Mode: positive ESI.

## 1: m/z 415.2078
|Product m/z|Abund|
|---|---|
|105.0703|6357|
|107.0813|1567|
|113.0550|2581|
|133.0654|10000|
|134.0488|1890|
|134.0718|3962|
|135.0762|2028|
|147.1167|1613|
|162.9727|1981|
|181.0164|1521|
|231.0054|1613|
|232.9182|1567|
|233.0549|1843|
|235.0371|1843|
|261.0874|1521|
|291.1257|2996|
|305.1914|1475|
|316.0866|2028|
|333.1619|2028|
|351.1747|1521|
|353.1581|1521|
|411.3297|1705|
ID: Ion formula probably C22H32NaO6+. A better scan would help confirm this. Some main peaks are unassigned, so the spectrum may be mixed. RT 5.5 min.

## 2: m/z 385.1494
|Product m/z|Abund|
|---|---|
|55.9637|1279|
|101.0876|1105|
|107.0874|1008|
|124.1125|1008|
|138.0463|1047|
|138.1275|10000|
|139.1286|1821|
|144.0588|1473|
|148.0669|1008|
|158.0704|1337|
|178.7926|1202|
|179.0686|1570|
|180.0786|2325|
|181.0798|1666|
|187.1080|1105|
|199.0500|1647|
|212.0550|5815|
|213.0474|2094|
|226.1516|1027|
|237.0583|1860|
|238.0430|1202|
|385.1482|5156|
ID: Ion formula probably C19H27Cl2N2O2+. A better scan would help confirm this. RT 4.1 min.

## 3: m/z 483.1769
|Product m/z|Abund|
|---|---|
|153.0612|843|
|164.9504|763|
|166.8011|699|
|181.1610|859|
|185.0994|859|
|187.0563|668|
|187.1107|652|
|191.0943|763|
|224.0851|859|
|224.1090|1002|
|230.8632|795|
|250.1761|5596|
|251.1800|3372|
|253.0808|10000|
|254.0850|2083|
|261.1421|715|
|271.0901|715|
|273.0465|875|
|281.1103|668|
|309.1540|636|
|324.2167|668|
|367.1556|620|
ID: Ion formula probably C28H28NaO6+. This ion alone may not settle the call. Estimated probability 0.68. RT 4.7 min.
Fragment ions: m/z 187.0563 C6H12NaO5+; m/z 251.1800 C19H23+; m/z 253.0808 C14H14NaO3+; m/z 271.0901 C14H16NaO4+; m/z 367.1556 C22H23O5+

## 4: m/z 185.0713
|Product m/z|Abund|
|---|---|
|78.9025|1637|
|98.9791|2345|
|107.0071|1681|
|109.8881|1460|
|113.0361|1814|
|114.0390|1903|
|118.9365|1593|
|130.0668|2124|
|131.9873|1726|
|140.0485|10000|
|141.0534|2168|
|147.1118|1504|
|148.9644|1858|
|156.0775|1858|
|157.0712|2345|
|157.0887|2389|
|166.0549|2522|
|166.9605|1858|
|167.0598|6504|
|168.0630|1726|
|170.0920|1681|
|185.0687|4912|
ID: Likely formula C11H8N2O ([M+H]+, ion C11H9N2O+). Some main peaks are unassigned, so the spectrum may be mixed. RT 3.6 min.

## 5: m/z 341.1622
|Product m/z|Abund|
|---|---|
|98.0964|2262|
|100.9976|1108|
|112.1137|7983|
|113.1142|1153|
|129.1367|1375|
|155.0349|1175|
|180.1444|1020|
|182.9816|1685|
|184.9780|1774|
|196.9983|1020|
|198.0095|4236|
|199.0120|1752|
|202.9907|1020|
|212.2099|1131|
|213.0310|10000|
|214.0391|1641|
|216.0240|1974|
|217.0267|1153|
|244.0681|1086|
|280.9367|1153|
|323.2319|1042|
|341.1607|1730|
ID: Tentatively Eticlopride, CCc1cc(Cl)c(OC)c(C(=O)NCC2CCCN2CC)c1O (C17H25ClN2O3, [M+H]+). Likely class: Phenols. Estimated probability 0.58. RT 4.0 min.
Chance of each structure for C17H25ClN2O3 [M+H]+: 58% Eticlopride, CCc1cc(Cl)c(OC)c(C(=O)NCC2CCCN2CC)c1O; 8% CCc1c(Cl)cc(O)c(OC)c1C(=O)NCC1CCCN1CC; 5% CCc1cc(O)c(OC)c(C(=O)NCC2CCCN2CC)c1Cl; 4% CCc1cc(Cl)c(O)c(C(=O)NCC2CCCN2CC)c1OC; 25% none of these
Fragment ions: m/z 98.0964 C6H12N+; m/z 100.9976 C2HN2O3+; m/z 129.1367 C7H17N2+; m/z 155.0349 C7H8ClN2+; m/z 182.9816 C8H4ClO3+; m/z 196.9983 C9H6ClO3+; m/z 213.0310 C10H10ClO3+; m/z 341.1607 C17H26ClN2O3+ (precursor)

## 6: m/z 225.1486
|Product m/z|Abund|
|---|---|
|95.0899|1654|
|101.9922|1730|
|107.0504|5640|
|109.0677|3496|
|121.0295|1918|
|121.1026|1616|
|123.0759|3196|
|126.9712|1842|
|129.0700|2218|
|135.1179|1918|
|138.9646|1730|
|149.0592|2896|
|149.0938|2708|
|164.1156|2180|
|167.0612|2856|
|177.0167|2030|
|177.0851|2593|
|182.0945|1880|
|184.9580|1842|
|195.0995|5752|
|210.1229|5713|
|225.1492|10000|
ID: Ion formula probably C13H21O3+. RT 4.7 min.

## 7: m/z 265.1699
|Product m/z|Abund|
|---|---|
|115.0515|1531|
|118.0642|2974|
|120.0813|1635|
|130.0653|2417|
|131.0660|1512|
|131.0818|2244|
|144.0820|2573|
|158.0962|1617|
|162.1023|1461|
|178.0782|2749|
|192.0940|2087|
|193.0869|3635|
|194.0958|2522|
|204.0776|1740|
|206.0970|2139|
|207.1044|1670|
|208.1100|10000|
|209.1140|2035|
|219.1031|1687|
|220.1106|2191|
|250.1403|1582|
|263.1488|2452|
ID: [M+H]+ of C18H20N2, probably mianserin, CN1CCN2c3ccccc3Cc3ccccc3C2C1. Likely class: Benzazepines. Estimated probability 0.79. RT 3.9 min.
Chance of each structure for C18H20N2 [M+H]+: 79% mianserin, CN1CCN2c3ccccc3Cc3ccccc3C2C1; 3% CC1N(C)CC2c3ccccc3Cc3ccccc3N21; 18% none of these
Fragment ions: m/z 118.0642 C8H8N+; m/z 120.0813 C8H10N+; m/z 130.0653 C9H8N+; m/z 144.0820 C10H10N+; m/z 158.0962 C11H12N+; m/z 194.0958 C14H12N+; m/z 206.0970 C15H12N+; m/z 208.1100 C15H14N+; m/z 220.1106 C16H14N+

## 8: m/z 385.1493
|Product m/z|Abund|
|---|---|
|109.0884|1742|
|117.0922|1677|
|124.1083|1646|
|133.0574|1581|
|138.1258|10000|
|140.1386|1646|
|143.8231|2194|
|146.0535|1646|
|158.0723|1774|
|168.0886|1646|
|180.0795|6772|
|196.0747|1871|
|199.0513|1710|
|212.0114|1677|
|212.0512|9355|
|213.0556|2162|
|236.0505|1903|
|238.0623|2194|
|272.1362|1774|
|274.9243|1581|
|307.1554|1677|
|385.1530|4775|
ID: Ion formula probably C19H27Cl2N2O2+. A better scan would help confirm this. Estimated probability 0.69. RT 4.1 min.
Chance of each structure for C19H26Cl2N2O2 [M+H]+: 7% CN(C(=O)Cc1ccc(Cl)c(Cl)c1)C1CCCCC1N1CCC(O)C1 (in silico); 3% CN(C(=O)Cc1ccc(Cl)c(Cl)c1)C1CCCCC1[N+]1([O-])CCCC1 (in silico); 90% none of these
Fragment ions: m/z 117.0922 C6H13O2+; m/z 138.1258 C9H16N+; m/z 158.0723 C8H13ClN+; m/z 196.0747 C13H10NO+; m/z 238.0623 C12H13ClNO2+; m/z 307.1554 C17H24ClN2O+

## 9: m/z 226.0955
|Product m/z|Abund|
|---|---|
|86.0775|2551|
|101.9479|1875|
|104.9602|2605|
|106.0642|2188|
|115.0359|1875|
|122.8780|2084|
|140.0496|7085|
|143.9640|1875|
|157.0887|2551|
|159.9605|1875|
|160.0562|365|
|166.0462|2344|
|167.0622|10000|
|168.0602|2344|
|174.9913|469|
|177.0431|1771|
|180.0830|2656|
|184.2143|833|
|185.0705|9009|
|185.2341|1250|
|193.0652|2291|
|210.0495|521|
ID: Ion formula probably C13H12N3O+. Some main peaks are unassigned, so the spectrum may be mixed. RT 3.8 min.

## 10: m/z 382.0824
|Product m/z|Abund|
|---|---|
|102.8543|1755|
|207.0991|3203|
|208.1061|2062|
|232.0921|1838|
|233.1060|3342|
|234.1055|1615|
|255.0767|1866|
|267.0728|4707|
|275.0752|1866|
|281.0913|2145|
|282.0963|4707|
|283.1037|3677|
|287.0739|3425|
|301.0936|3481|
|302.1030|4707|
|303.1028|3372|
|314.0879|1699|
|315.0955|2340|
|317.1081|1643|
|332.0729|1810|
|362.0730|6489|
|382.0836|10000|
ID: [M+H]+ of C17H14F3N3O2S, probably celecoxib, Cc1ccc(-c2cc(C(F)(F)F)nn2-c2ccc(S(N)(=O)=O)cc2)cc1. Likely class: Azoles. Estimated probability 0.79. RT 5.5 min.
Chance of each structure for C17H14F3N3O2S [M+H]+: 79% celecoxib, Cc1ccc(-c2cc(C(F)(F)F)nn2-c2ccc(S(N)(=O)=O)cc2)cc1; 4% Cc1cccc(-c2cc(C(F)(F)F)nn2-c2ccc(S(N)(=O)=O)cc2)c1; 17% none of these
Fragment ions: m/z 255.0767 C12H13F2N2S+; m/z 301.0936 C17H12F3N2+; m/z 314.0879 C17H11F3N3+; m/z 315.0955 C17H13F2N2O2+; m/z 317.1081 C17H15F2N2O2+; m/z 362.0730 C17H14F2N3O2S+; m/z 382.0836 C17H15F3N3O2S+ (precursor)

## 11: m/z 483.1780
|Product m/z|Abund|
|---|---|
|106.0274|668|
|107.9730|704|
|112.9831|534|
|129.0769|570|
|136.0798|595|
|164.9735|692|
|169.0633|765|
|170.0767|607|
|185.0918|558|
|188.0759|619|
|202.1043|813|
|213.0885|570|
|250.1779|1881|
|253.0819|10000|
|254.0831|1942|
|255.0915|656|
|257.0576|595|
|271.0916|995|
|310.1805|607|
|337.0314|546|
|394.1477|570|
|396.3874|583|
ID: Likely formula C14H14O3 ([2M+Na]+, ion C28H28NaO6+). This ion alone may not settle the call. Estimated probability 0.78. RT 4.8 min.
Fragment ions: m/z 112.9831 C2H2NaO4+; m/z 185.0918 C11H14NaO+; m/z 253.0819 C14H14NaO3+; m/z 271.0916 C14H16NaO4+

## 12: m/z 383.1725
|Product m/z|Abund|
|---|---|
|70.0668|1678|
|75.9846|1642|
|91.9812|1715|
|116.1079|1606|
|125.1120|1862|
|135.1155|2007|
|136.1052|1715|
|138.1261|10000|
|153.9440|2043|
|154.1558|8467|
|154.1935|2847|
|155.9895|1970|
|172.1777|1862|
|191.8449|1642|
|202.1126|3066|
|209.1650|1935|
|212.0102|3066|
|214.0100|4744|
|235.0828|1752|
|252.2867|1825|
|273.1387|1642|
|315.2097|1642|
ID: Best structure, with high confidence: CCCCN1CCC(COC(=O)c2cc(Cl)c(N)c3c2OCCO3)CC1 (C19H27ClN2O4, [M+H]+). Some main peaks are unassigned, so the spectrum may be mixed. RT 3.7 min.

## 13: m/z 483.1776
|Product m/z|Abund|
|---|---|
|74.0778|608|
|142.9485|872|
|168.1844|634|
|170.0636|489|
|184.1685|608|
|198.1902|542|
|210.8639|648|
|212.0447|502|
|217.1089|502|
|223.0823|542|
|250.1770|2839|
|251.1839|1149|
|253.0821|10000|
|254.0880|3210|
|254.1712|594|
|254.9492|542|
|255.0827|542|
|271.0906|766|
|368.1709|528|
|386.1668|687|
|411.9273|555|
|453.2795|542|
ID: Likely formula C14H14O3 ([2M+Na]+, ion C28H28NaO6+). Likely class: Naphthalenes. This ion alone may not settle the call. Estimated probability 0.85. RT 4.7 min.
Fragment ions: m/z 217.1089 C10H17O5+; m/z 253.0821 C14H14NaO3+; m/z 271.0906 C14H16NaO4+

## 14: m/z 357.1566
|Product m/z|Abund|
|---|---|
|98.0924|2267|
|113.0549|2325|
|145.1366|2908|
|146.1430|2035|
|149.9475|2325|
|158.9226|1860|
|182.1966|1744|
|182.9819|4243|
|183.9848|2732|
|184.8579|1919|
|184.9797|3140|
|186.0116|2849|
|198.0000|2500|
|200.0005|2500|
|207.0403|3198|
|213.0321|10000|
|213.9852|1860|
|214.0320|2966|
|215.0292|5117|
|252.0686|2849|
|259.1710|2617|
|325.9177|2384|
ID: Likely formula C17H25ClN2O4 ([M+H]+, ion C17H26ClN2O4+). Some main peaks are unassigned, so the spectrum may be mixed. RT 4.3 min.

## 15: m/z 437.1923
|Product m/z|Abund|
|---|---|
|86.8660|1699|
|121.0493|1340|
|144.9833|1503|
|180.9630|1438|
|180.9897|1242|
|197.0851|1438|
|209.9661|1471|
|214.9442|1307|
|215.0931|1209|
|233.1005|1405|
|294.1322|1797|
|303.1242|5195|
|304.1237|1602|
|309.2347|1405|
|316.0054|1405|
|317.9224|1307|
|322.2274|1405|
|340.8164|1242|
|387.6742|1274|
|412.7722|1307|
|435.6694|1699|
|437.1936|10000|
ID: Ion formula probably C24H30NaO6+. This ion alone may not settle the call. RT 5.2 min.

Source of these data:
MS platform: maXis
This injection: run type: standard; extract: methanol; dose: 10 µM
Dataset: NIH Pharmacologically Active Library
